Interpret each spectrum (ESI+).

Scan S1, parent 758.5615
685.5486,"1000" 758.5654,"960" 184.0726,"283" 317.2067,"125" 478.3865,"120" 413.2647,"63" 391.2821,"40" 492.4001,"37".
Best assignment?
Main product ions: 413.2647 C19H42O7P+, 184.0726 C5H15NO4P+. Tentative composition C42H81NO8P+. RT = 572 s

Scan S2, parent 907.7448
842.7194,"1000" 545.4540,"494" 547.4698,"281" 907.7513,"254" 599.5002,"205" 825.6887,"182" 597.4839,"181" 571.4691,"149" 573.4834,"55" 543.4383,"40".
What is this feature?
Tentative composition C57H99N2O6+. Another ion of the same compound would help confirm this. Estimated probability 0.57. RT = 585 s

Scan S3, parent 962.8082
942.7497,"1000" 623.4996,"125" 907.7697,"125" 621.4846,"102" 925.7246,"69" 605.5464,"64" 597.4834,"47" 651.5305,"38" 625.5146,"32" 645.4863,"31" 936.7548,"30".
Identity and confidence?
Tentative composition C62H108NO6+. A better scan would help confirm this. Some main peaks are unassigned, so the spectrum may be mixed. RT = 588 s

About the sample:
Sample origin: Homo sapiens
Material: plasma
Dataset: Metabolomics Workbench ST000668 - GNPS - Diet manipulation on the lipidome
